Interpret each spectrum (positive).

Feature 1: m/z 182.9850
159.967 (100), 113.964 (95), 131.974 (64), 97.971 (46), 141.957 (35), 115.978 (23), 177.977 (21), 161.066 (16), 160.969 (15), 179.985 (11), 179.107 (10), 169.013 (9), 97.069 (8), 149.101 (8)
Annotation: Likely inorganic or metal-containing ion. (p = 0.80). RT 135 s.

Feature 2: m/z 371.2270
133.086 (100, C6H13O3+), 89.060 (95, C4H9O2+), 103.039 (55, C4H7O3+), 279.146 (34), 355.160 (24), 147.066 (21, C6H11O4+), 177.110 (20), 309.151 (19), 235.119 (14), 191.090 (10), 129.053 (10), 134.091 (8), 147.103 (8), 251.154 (8)
Annotation: Best ion formula, uncertain: C16H35O9+. This scan alone may not settle the call. (p = 0.85). RT 135 s.

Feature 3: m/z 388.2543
371.224 (100), 133.085 (84, C6H13O3+), 89.060 (75, C4H9O2+), 177.112 (34, C8H17O4+), 372.229 (17), 90.063 (11), 221.139 (9), 87.043 (8), 134.086 (7), 327.198 (7), 239.145 (6), 373.218 (4), 259.257 (4), 98.063 (4)
Annotation: Best ion formula, uncertain: C16H38NO9+. This scan alone may not settle the call. (p = 0.74). RT 137 s.

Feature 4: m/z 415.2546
133.086 (100, C6H13O3+ from *CCOCCOCCO), 89.060 (89, C4H9O2+ from *CCOCCO), 103.040 (62), 147.065 (34, C6H11O4+), 177.111 (25, C8H17O4+ from *CCOCCOCCOCCO), 399.177 (21), 415.256 (17, C18H39O10+ precursor), 175.099 (14), 191.087 (13, C15H11+), 353.177 (12), 87.045 (12), 107.072 (12), 323.161 (12), 310.813 (11)
Annotation: Likely Nonaethylene glycol, OCCOCCOCCOCCOCCOCCOCCOCCOCCO (C18H38O10, [M+H]+). Likely class: Organooxygen compounds. (p = 0.82). RT 137 s.
Candidates for C18H38O10 [M+H]+, with the chance of each: Nonaethylene glycol, OCCOCCOCCOCCOCCOCCOCCOCCOCCO, p=82%; COCOCOCCCOCOCCCOCOCCCOCCOCCO, p=6%; OCCOCCOCCOCC(COCCO)COCCOCCOCCO, p=4%; not listed, p=8%

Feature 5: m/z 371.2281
133.087 (100, C6H13O3+ from *CCOCCOCCO), 89.060 (95, C4H9O2+ from *CCOCCO), 177.111 (27, C8H17O4+ from *CCOCCOCCOCCO), 371.228 (17, C16H35O9+ precursor), 131.072 (9), 90.063 (8), 327.200 (8, C14H31O8+ loss of C2H4O), 221.140 (5), 107.070 (4, C4H11O3+ from *OCCOCCO), 134.089 (4), 129.057 (3), 87.045 (3), 178.114 (2), 135.097 (2)
Annotation: Likely Octaethylene glycol, OCCOCCOCCOCCOCCOCCOCCOCCO (C16H34O9, [M+H]+). Likely class: Organooxygen compounds. (p = 0.90). RT 138 s.
Candidates for C16H34O9 [M+H]+, with the chance of each: Octaethylene glycol, OCCOCCOCCOCCOCCOCCOCCOCCO, p=90%; not listed, p=10%

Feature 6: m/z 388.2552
89.060 (100, C4H9O2+ from *CCOCCO), 371.228 (91, C16H35O9+ loss of NH3), 133.086 (84, C6H13O3+ from *CCOCCOCCO), 177.111 (56, C8H17O4+ from *CCOCCOCCOCCO), 372.232 (17), 327.204 (8), 178.118 (8), 134.089 (8), 90.063 (7), 221.142 (7), 239.152 (6), 107.070 (3), 87.044 (3), 175.091 (3)
Annotation: Likely Octaethylene glycol, OCCOCCOCCOCCOCCOCCOCCOCCO (C16H34O9, [M+NH4]+). Likely class: Organooxygen compounds. (p = 0.89). RT 138 s.
Candidates for C16H34O9 [M+NH4]+, with the chance of each: Octaethylene glycol, OCCOCCOCCOCCOCCOCCOCCOCCO, p=89%; not listed, p=11%

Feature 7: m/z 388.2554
371.228 (100, C16H35O9+ loss of NH3), 89.061 (96), 133.086 (91, C6H13O3+ from *CCOCCOCCO), 177.112 (46, C8H17O4+ from *CCOCCOCCOCCO), 372.235 (17), 221.139 (13), 388.255 (9, C16H38NO9+ precursor), 327.201 (8, C14H31O8+ from *OCCOCCOCCOCCOCCOCCOCCO), 283.177 (8, C12H27O7+ from *OCCOCCOCCOCCOCCOCCO), 103.041 (5), 353.220 (4), 107.072 (4), 265.172 (4), 239.149 (4)
Annotation: Likely Octaethylene glycol, OCCOCCOCCOCCOCCOCCOCCOCCO (C16H34O9, [M+NH4]+). Likely class: Organooxygen compounds. (p = 0.90). RT 139 s.
Candidates for C16H34O9 [M+NH4]+, with the chance of each: Octaethylene glycol, OCCOCCOCCOCCOCCOCCOCCOCCO, p=90%; not listed, p=10%

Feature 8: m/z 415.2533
89.060 (100, C4H9O2+), 133.086 (79, C6H13O3+), 103.039 (57, C4H7O3+), 177.112 (23, C8H17O4+), 235.119 (21), 191.093 (21), 147.064 (18, C6H11O4+), 353.177 (17), 221.135 (10), 207.123 (8, C9H19O5+), 163.096 (8, C7H15O4+), 121.087 (7, C5H13O3+), 399.189 (7), 415.250 (7, C18H39O10+ precursor)
Annotation: [M+H]+ of C18H38O10; probably Nonaethylene glycol, OCCOCCOCCOCCOCCOCCOCCOCCOCCO or a near isomer. (p = 0.75). RT 141 s.
Candidates for C18H38O10 [M+H]+, with the chance of each: Nonaethylene glycol, OCCOCCOCCOCCOCCOCCOCCOCCOCCO, p=38%; not listed, p=62%

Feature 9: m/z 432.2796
133.086 (100, C6H13O3+ from *CCOCCOCCO), 415.256 (83), 89.061 (78, C4H9O2+ from *CCOCCO), 177.111 (39, C8H17O4+ from *CCOCCOCCOCCO), 416.261 (19), 221.140 (17, C13H19NO2+•), 327.197 (11), 417.264 (7), 87.045 (7, C4H7O2+), 107.068 (6), 371.219 (6), 102.067 (5), 432.280 (5, C18H42NO10+ precursor), 283.175 (5, C12H27O7+ from *OCCOCCOCCOCCOCCOCCO)
Annotation: Likely Nonaethylene glycol, OCCOCCOCCOCCOCCOCCOCCOCCOCCO (C18H38O10, [M+NH4]+). Likely class: Organooxygen compounds. (p = 0.84). RT 141 s.
Candidates for C18H38O10 [M+NH4]+, with the chance of each: Nonaethylene glycol, OCCOCCOCCOCCOCCOCCOCCOCCOCCO, p=84%; not listed, p=16%

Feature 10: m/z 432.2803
133.086 (100, C6H13O3+ from *CCOCCOCCO), 415.254 (88, C18H39O10+ loss of NH3), 89.060 (73, C4H9O2+ from *CCOCCO), 177.112 (49, C8H17O4+ from *CCOCCOCCOCCO), 416.257 (19), 221.138 (13, C10H21O5+ from *CCOCCOCCOCCOCCO), 327.199 (11, C14H31O8+ from *OCCOCCOCCOCCOCCOCCOCCO), 432.281 (7, C18H42NO10+ precursor), 371.221 (6), 134.089 (5), 178.115 (5), 239.148 (4, C10H23O6+ from *OCCOCCOCCOCCOCCO), 265.166 (4), 107.070 (4, C4H11O3+ from *OCCOCCO)
Annotation: Likely Nonaethylene glycol, OCCOCCOCCOCCOCCOCCOCCOCCOCCO (C18H38O10, [M+NH4]+). Likely class: Organooxygen compounds. (p = 0.86). RT 143 s.
Candidates for C18H38O10 [M+NH4]+, with the chance of each: Nonaethylene glycol, OCCOCCOCCOCCOCCOCCOCCOCCOCCO, p=86%; not listed, p=14%

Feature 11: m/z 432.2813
415.254 (100, C18H39O10+ loss of NH3), 133.086 (92, C6H13O3+ from *CCOCCOCCO), 89.060 (78, C4H9O2+ from *CCOCCO), 177.112 (43, C8H17O4+ from *CCOCCOCCOCCO), 416.257 (22), 221.139 (17, C10H21O5+ from *CCOCCOCCOCCOCCO), 371.226 (10, C16H35O9+ from *OCCOCCOCCOCCOCCOCCOCCOCCO), 327.201 (9, C14H31O8+ from *OCCOCCOCCOCCOCCOCCOCCO), 87.045 (6, C4H7O2+), 432.279 (6, C18H42NO10+ precursor), 265.165 (5), 103.039 (5, C4H7O3+), 131.069 (4, C6H11O3+), 222.141 (4)
Annotation: Likely Nonaethylene glycol, OCCOCCOCCOCCOCCOCCOCCOCCOCCO (C18H38O10, [M+NH4]+). Likely class: Organooxygen compounds. (p = 0.85). RT 143 s.
Candidates for C18H38O10 [M+NH4]+, with the chance of each: Nonaethylene glycol, OCCOCCOCCOCCOCCOCCOCCOCCOCCO, p=85%; not listed, p=15%

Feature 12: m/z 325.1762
164.070 (100, C9H10NO2+ loss of C7H15NO3), 182.082 (91, C9H12NO3+ loss of C7H13NO2), 136.076 (65, C8H10NO+ loss of C8H15NO4), 126.091 (16, C7H12NO+ loss of C9H13NO4), 165.075 (12), 89.060 (9, C4H9O2+), 124.081 (9), 133.086 (7, C6H13O3+ loss of C10H12N2O2), 146.093 (6), 183.087 (6), 83.084 (4), 80.056 (4), 183.063 (4), 105.071 (4)
Annotation: Best ion formula, uncertain: C16H25N2O5+. Another ion of the same compound would help confirm this. (p = 0.63). RT 155 s.

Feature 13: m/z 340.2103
89.060 (100), 133.086 (78), 102.069 (36), 80.056 (34), 177.113 (17), 124.081 (15), 146.093 (13), 134.090 (9), 155.099 (8), 87.044 (6, C4H7O2+), 239.150 (6), 111.073 (5), 90.062 (4), 221.142 (4)
Annotation: Best ion formula, uncertain: C18H30NO5+. This scan alone may not settle the call. (p = 0.50). RT 157 s.

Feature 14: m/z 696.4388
696.440 (100, C30H66NO16+ precursor), 89.060 (96, C4H9O2+ from *CCOCCO), 679.411 (92, C30H63O16+ loss of NH3), 133.086 (91, C6H13O3+ from *CCOCCOCCO), 177.112 (47, C8H17O4+ from *CCOCCOCCOCCO), 221.139 (26, C10H21O5+ from *CCOCCOCCOCCOCCO), 680.416 (25), 87.045 (19), 103.039 (18, C4H7O3+), 309.193 (16, C17H27NO4+•), 175.096 (13, C8H15O4+), 353.218 (12, C16H33O8+ from *CCOCCOCCOCCOCCOCCOCCOCCO), 134.090 (12), 265.164 (11, C12H25O6+ from *CCOCCOCCOCCOCCOCCO)
Annotation: Likely HO-PEG15-OH, OCCOCCOCCOCCOCCOCCOCCOCCOCCOCCOCCOCCOCCOCCOCCO (C30H62O16, [M+NH4]+). Likely class: Organooxygen compounds. (p = 0.74). RT 157 s.
Candidates for C30H62O16 [M+NH4]+, with the chance of each: HO-PEG15-OH, OCCOCCOCCOCCOCCOCCOCCOCCOCCOCCOCCOCCOCCOCCOCCO, p=74%; not listed, p=26%

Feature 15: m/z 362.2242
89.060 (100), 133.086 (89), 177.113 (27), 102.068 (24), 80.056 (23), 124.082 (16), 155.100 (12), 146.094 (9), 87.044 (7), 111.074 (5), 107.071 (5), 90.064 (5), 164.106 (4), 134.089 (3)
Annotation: Low-mass fragments fit 89.060 C4H9O2+, 87.044 C4H7O2+. Formula: undetermined. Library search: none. RT 157 s.

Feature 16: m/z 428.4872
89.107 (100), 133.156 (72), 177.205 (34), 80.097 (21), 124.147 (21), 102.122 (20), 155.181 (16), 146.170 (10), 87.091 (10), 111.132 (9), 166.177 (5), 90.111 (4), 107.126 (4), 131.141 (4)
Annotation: Low-mass fragments fit 89.107 C4H13N2+, 87.091 C4H11N2+. Formula: undetermined. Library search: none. RT 162 s.

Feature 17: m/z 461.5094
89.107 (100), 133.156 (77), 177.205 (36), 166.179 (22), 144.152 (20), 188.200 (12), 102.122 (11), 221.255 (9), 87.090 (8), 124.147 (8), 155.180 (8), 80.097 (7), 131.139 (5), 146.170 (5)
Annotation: Low-mass fragments fit 155.180 C11H23+, 89.107 C4H13N2+. Formula: undetermined. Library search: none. RT 162 s.

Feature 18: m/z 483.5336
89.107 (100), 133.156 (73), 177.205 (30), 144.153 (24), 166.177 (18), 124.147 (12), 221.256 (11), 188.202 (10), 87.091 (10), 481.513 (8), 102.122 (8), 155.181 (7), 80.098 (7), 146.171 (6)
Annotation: Low-mass fragments fit 89.107 C4H13N2+, 87.091 C4H11N2+. Formula: undetermined. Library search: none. RT 163 s.

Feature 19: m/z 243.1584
123.118 (100, C9H15+ loss of C4H8O4), 81.070 (75, C6H9+ loss of C7H14O4), 159.066 (27, C7H11O4+ loss of C6H12), 172.075 (10), 243.156 (8), 79.055 (7, C6H7+ loss of C7H16O4), 144.142 (6), 112.118 (6), 160.079 (5), 114.863 (5), 95.070 (5), 130.063 (5), 181.970 (5), 167.150 (4)
Annotation: C13H23O4+; most likely C13H22O4 as [M+H]+. No structure assigned. (p = 0.89). RT 211 s.

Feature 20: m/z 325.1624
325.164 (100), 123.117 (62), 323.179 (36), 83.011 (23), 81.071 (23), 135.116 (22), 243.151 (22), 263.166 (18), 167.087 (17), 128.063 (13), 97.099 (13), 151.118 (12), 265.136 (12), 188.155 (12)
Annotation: Best ion formula, uncertain: C15H26NaO6+. This scan alone may not settle the call. RT 211 s.

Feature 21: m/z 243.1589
123.117 (100, C9H15+ loss of C4H8O4), 81.071 (41, C6H9+ loss of C7H14O4), 95.084 (7), 124.122 (6), 183.139 (4), 172.069 (4), 141.126 (4), 198.187 (3), 83.087 (3), 107.091 (2), 82.075 (2), 89.058 (2), 201.115 (2), 108.093 (1)
Annotation: C13H23O4+; most likely C13H22O4 as [M+H]+. No structure assigned. This scan alone may not settle the call. (p = 0.88). RT 212 s.

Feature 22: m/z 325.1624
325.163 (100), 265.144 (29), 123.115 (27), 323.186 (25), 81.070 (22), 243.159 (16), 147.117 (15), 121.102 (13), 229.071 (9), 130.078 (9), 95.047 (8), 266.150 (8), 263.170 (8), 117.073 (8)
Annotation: Best ion formula, uncertain: C15H26NaO6+. RT 212 s.

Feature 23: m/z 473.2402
80.055 (100), 133.087 (92, C6H13O3+), 173.132 (86, C13H17+), 89.061 (85), 145.101 (43, C11H13+), 131.086 (37, C10H11+), 177.113 (35, C8H17O4+), 87.044 (31, C4H7O2+), 95.085 (22, C7H11+), 91.054 (22, C7H7+), 146.094 (20), 233.156 (18), 132.088 (17), 423.169 (17)
Annotation: Best ion formula, uncertain: C23H37O10+. This scan alone may not settle the call. (p = 0.77). RT 213 s.

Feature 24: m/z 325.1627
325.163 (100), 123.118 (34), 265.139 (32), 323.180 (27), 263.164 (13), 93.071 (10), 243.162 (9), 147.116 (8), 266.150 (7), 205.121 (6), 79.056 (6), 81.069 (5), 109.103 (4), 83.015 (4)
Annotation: Best ion formula, uncertain: C15H26NaO6+. RT 213 s.

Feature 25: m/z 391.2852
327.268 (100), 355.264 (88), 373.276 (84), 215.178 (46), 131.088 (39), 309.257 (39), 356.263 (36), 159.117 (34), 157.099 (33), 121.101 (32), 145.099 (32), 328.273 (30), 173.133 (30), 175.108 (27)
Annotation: Composition C24H39O4+; not identified further. RT 214 s.

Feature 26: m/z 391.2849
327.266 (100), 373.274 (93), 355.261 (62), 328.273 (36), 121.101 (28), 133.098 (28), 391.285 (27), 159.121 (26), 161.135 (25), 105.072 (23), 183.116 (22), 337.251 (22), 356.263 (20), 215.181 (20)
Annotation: Composition C24H39O4+; not identified further. RT 215 s.

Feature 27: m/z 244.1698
244.170 (100, C16H22NO+ precursor), 123.117 (12, C9H15+ loss of C7H7NO), 159.068 (11, C10H9NO+•), 172.076 (5, C11H10NO+ loss of C5H12), 130.066 (3, C9H8N+ loss of C7H14O), 81.070 (3, C6H9+ loss of C10H13NO), 160.075 (3, C10H10NO+ loss of C6H12), 158.064 (2), 173.076 (1), 108.090 (1), 145.062 (1), 226.181 (1), 131.069 (1), 160.015 (1)
Annotation: Tentatively 2-heptyl-4aH-quinolin-4-one, CCCCCCCC1=CC(=O)C2C=CC=CC2=N1 (C16H21NO, [M+H]+). Likely class: Quinolines and derivatives. (p = 0.57). RT 217 s.
Candidates for C16H21NO [M+H]+, with the chance of each: 2-heptyl-4aH-quinolin-4-one, CCCCCCCC1=CC(=O)C2C=CC=CC2=N1, p=57%; not listed, p=43%

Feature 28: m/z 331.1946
149.132 (100, C11H17+ loss of C6H14O4S), 150.137 (36), 93.070 (31, C7H9+), 79.054 (24, C6H7+), 313.187 (22), 121.102 (20, C9H13+), 85.104 (14), 91.054 (14, C7H7+), 210.159 (10), 270.242 (10), 107.087 (9), 108.091 (9), 95.084 (8), 159.011 (8, C6H7O3S+ loss of C11H24O)
Annotation: Best ion formula, uncertain: C17H31O4S+. (p = 0.57). RT 217 s.

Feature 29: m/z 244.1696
244.169 (100, C16H22NO+ precursor), 159.068 (17, C10H9NO+•), 172.075 (8, C11H10NO+ loss of C5H12), 81.071 (6, C6H9+ loss of C10H13NO), 160.069 (4), 173.082 (4), 130.068 (3), 123.117 (3, C9H15+ loss of C7H7NO), 162.055 (2), 158.056 (2), 80.058 (1), 185.086 (1), 117.069 (1, C9H9+ loss of C7H13NO), 131.047 (1)
Annotation: Tentatively 2-heptyl-4aH-quinolin-4-one, CCCCCCCC1=CC(=O)C2C=CC=CC2=N1 (C16H21NO, [M+H]+). Likely class: Quinolines and derivatives. This scan alone may not settle the call. (p = 0.52). RT 218 s.
Candidates for C16H21NO [M+H]+, with the chance of each: 2-heptyl-4aH-quinolin-4-one, CCCCCCCC1=CC(=O)C2C=CC=CC2=N1, p=52%; not listed, p=48%

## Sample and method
Source: Homo sapiens
Acquired on: maXis
This injection: extract: 90% ethanol; material: feces (swab extract); method: RP C18 LC-MS/MS positive, maXis qTOF
Dataset: AMG 500 antibiotics 09222016
Repository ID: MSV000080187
